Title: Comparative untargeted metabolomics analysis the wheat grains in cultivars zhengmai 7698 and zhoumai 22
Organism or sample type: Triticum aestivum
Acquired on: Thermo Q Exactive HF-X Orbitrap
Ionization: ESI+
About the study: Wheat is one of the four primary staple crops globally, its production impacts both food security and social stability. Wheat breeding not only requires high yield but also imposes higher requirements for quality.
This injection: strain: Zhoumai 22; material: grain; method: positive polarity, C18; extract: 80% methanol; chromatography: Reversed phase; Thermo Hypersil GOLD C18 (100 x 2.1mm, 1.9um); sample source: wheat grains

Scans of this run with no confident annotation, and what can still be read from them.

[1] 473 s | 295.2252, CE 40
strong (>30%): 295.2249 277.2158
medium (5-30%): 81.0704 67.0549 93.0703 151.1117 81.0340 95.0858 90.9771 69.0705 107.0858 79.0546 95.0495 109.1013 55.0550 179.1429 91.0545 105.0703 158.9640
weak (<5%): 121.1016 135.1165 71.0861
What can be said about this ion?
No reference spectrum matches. No formula scored well. Neutral losses: H2O to 277.2158. Low-mass fragments fit 121.1016 C9H13+, 109.1013 C8H13+, 107.0858 C8H11+, 95.0858 C7H11+, 95.0495 C6H7O+, 93.0703 C7H9+, 91.0545 C7H7+, 81.0704 C6H9+, 81.0340 C5H5O+, 79.0546 C6H7+, 71.0861 C5H11+, 69.0705 C5H9+, 67.0549 C5H7+, 55.0550 C4H7+.

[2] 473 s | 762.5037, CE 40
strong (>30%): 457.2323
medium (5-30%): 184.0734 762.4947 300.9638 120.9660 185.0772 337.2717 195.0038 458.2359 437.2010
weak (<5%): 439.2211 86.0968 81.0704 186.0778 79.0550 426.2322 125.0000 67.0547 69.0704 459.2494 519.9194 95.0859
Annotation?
Best ion formula, uncertain: C41H74NNaO8P+. (p = 0.57).
Structure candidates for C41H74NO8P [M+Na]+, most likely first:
LNAPE 18:2/N-18:2, CCCCCC=CCC=CCCCCCCCC(=O)NCCOP(=O)(O)OCC(O)COC(=O)CCCCCCCC=CCC=CCCCCC: 0.30
something else: 0.70
Assigned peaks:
m/z 81.0704 C6H9+
m/z 86.0968 C5H12N+
m/z 195.0038 C3H9NaO6P+
m/z 337.2717 C19H38NaO3+
m/z 457.2323 C21H39NaO7P+

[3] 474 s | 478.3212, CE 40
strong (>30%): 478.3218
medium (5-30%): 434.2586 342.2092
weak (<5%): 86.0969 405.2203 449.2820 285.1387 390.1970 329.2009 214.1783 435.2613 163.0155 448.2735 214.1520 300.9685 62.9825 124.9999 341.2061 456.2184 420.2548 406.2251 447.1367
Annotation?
[M+H]+ of C33H39N3; best candidate, uncertain: CCN=C1C=CC(=C(c2ccc(N(CC)CC)cc2)c2ccc(N(CC)CC)cc2)c2ccccc21. (p = 0.65).
Structure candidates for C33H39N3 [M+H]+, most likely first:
CCN=C1C=CC(=C(c2ccc(N(CC)CC)cc2)c2ccc(N(CC)CC)cc2)c2ccccc21: 0.65
something else: 0.35
Assigned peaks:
m/z 86.0969 C5H12N+
m/z 285.1387 C20H17N2+
m/z 329.2009 C23H25N2+
m/z 342.2092 C24H26N2+•
m/z 434.2586 C30H32N3+ (loss of C3H8)
m/z 449.2820 C31H35N3+•
m/z 478.3218 precursor

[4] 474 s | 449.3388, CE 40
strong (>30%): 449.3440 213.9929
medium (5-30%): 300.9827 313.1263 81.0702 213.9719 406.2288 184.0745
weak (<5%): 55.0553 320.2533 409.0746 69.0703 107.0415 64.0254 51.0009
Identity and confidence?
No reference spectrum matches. No formula scored well. Low-mass fragments fit 81.0702 C6H9+, 69.0703 C5H9+.

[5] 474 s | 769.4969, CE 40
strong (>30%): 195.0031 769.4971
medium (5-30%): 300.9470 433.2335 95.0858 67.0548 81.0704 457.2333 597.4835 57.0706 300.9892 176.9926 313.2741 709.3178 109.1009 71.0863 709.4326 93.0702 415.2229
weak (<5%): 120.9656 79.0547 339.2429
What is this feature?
Likely formula C40H75O10P ([M+Na]+, ion C40H75NaO10P+). Class: Glycerophospholipids. This scan alone may not settle the call. (p = 0.90).
Assigned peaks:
m/z 57.0706 C4H9+
m/z 67.0548 C5H7+
m/z 71.0863 C5H11+
m/z 79.0547 C6H7+
m/z 81.0704 C6H9+
m/z 93.0702 C7H9+
m/z 95.0858 C7H11+
m/z 109.1009 C8H13+
m/z 176.9926 C3H7NaO5P+
m/z 195.0031 C3H9NaO6P+
m/z 313.2741 C19H37O3+
m/z 415.2229 C19H37NaO6P+
m/z 433.2335 C19H39NaO7P+
m/z 457.2333 C21H39NaO7P+
m/z 769.4971 precursor

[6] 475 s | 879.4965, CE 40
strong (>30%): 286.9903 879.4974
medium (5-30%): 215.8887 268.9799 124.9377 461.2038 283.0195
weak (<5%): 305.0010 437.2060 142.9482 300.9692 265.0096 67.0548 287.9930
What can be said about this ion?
Likely formula C45H77O13P ([M+Na]+, ion C45H77NaO13P+). This scan alone may not settle the call. (p = 0.86).
Assigned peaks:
m/z 283.0195 C6H13NaO9P+
m/z 879.4974 precursor

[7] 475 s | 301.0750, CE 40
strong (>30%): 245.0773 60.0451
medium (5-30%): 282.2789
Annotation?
Best ion formula, uncertain: C18H15NaOP+. Another ion of the same compound would help confirm this. The spectrum may be mixed.

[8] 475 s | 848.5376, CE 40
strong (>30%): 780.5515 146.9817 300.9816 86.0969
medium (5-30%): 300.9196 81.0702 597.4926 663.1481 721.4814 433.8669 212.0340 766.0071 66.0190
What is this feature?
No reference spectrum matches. No formula scored well. Low-mass fragments fit 86.0969 C5H12N+, 81.0702 C6H9+.
